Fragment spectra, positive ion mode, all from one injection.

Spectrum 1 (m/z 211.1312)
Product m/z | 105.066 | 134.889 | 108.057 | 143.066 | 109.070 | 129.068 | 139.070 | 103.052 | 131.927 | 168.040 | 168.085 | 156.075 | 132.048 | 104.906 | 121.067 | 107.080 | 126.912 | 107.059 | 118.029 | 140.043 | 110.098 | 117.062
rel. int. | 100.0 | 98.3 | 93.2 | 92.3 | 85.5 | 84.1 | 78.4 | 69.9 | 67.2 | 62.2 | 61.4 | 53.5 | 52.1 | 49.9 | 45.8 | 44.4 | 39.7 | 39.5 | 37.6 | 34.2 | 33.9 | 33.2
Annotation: No confident formula. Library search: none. Retention 18.5 min.

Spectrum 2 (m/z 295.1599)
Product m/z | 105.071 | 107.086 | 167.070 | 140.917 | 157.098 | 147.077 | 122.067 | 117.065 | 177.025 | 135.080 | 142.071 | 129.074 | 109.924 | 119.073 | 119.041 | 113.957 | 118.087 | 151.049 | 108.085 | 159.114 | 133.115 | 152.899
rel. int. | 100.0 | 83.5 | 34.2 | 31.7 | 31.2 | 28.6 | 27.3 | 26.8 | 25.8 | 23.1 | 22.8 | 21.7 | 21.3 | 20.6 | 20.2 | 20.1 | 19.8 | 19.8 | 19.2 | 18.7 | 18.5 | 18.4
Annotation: Fragments with one fitting formula: 147.077 C5H11N2O3+, 118.087 C5H12NO2+, 117.065 C4H9N2O2+. No confident formula. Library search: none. Retention 18.5 min.

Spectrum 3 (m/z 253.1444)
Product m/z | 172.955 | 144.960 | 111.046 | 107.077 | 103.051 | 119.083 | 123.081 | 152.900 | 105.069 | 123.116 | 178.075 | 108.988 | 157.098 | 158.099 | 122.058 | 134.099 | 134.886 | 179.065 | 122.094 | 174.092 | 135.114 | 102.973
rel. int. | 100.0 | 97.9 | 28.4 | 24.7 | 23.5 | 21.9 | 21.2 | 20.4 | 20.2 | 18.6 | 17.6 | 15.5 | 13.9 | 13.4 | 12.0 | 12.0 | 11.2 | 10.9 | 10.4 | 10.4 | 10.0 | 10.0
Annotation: Fragments with one fitting formula: 123.116 C9H15+, 105.069 C8H9+. No confident formula. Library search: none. Retention 18.5 min.

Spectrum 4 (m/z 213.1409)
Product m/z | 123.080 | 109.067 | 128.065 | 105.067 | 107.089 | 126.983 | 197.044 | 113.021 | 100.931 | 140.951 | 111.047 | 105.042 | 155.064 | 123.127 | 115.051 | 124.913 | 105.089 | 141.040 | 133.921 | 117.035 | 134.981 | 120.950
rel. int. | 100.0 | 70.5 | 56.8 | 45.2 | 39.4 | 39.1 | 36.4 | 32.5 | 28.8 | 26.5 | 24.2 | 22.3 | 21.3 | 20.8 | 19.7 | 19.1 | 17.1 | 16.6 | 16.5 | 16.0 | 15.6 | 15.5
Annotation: No confident formula. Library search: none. Retention 18.5 min.

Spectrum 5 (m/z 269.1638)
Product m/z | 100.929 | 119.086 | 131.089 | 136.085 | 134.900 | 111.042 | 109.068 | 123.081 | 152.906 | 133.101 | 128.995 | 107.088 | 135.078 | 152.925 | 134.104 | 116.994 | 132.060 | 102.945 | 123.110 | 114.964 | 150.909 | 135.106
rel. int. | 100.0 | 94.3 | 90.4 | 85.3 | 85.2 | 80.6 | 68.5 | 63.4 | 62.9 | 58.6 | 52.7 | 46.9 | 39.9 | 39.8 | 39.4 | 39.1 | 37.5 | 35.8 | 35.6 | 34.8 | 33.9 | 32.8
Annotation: Fragments with one fitting formula: 133.101 C10H13+, 119.086 C9H11+. No confident formula. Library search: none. Retention 18.6 min.

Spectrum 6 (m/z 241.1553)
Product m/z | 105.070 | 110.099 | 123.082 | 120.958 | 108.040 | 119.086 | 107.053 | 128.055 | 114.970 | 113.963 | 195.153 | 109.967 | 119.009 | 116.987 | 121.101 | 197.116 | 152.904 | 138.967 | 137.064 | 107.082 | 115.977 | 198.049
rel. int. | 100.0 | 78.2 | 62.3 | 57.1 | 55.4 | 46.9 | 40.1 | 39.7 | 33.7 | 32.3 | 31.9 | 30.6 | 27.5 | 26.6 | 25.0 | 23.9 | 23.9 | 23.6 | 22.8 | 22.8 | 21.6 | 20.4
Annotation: Ion formula probably C12H21N2O3+. This scan alone may not settle the call. Much of the strong signal is not assigned to this ion. Retention 18.6 min.

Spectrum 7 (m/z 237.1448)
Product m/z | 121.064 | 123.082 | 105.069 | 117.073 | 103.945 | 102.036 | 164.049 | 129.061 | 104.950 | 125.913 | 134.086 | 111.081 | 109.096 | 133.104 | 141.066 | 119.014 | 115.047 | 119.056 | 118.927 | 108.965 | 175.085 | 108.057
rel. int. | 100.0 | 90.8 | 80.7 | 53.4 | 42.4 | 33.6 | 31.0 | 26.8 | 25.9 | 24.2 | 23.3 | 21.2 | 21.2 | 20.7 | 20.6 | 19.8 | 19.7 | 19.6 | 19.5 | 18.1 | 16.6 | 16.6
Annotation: No confident formula. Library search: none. Retention 18.6 min.

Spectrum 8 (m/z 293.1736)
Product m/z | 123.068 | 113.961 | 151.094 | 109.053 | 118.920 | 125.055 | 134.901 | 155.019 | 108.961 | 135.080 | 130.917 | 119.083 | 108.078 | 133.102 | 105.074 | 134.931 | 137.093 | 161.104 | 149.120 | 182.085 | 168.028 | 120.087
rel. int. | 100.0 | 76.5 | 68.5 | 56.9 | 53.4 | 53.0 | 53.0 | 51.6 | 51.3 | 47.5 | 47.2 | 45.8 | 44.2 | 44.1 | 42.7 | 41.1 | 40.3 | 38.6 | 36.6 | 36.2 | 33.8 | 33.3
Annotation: Fragments with one fitting formula: 133.102 C10H13+. No confident formula. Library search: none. Retention 18.6 min.

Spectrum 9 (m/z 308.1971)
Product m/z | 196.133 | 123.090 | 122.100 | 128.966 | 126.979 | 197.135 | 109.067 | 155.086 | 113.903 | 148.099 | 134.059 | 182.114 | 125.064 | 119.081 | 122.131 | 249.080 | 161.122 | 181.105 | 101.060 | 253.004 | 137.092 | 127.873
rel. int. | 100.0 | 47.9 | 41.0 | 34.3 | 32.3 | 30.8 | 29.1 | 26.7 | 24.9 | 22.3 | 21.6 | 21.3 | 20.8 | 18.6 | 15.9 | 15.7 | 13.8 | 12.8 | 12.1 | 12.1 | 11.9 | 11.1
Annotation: Fragments with one fitting formula: 101.060 C5H9O2+. No confident formula. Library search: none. Retention 18.6 min.

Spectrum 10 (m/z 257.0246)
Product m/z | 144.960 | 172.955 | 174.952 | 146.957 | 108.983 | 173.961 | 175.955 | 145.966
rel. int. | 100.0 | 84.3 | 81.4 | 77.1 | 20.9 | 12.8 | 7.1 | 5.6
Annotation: Likely inorganic or metal-containing ion. Confidence 0.80. Retention 18.7 min.

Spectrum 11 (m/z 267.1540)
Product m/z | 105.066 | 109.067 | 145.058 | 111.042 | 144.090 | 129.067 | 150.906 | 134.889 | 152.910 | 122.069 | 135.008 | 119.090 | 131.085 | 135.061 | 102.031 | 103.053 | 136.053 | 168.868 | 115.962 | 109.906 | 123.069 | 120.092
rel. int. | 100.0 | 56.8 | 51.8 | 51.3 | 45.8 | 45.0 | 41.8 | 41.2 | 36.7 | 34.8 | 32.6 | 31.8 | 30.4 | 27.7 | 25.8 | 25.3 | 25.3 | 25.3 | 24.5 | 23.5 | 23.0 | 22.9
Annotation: Fragments with one fitting formula: 131.085 C10H11+. No confident formula. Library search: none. Retention 18.8 min.

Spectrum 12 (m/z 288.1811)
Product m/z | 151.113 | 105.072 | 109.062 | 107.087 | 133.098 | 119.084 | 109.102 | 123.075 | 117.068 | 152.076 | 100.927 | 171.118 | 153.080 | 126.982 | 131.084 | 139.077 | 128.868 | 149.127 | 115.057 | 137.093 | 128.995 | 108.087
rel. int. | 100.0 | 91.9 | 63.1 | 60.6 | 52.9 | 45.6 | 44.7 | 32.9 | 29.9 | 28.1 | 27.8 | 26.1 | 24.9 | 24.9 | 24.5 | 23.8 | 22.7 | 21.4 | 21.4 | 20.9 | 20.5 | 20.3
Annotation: Ion formula probably C14H26NO5+. Much of the strong signal is not assigned to this ion. Retention 18.8 min.

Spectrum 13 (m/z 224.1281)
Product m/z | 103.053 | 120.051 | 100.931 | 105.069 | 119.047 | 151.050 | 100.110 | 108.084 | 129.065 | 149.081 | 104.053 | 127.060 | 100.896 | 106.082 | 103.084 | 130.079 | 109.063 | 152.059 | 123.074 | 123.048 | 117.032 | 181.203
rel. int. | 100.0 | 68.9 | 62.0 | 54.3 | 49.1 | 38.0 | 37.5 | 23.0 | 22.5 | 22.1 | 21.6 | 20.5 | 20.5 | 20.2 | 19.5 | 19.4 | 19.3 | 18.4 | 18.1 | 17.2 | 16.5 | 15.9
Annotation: Ion formula probably C12H18NO3+. Much of the strong signal is not assigned to this ion. Retention 18.8 min.

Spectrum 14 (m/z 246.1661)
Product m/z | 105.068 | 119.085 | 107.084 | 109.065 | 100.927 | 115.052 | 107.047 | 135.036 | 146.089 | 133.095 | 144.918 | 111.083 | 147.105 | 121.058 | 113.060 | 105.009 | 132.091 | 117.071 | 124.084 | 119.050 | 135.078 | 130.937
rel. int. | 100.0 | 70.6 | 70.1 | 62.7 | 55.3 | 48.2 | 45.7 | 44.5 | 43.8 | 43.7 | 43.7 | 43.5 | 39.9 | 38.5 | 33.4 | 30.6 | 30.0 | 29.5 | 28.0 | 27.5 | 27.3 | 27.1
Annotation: No confident formula. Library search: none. Retention 18.9 min.

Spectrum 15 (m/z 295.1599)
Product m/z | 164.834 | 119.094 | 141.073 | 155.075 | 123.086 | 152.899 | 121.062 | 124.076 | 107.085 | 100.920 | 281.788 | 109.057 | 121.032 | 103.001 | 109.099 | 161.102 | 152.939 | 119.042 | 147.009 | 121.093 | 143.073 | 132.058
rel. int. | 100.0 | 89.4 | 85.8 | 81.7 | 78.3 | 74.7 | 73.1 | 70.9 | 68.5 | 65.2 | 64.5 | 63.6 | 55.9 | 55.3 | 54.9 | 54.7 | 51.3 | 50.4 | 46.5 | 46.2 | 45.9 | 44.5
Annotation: Fragments with one fitting formula: 124.076 C7H10NO+. No confident formula. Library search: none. Retention 18.9 min.

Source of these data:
Listed for the study as a whole: rat, mouse
MS platform: 6530 QTOF/MS
Preparation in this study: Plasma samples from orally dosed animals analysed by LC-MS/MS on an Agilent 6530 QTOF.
Material: plasma
Dataset: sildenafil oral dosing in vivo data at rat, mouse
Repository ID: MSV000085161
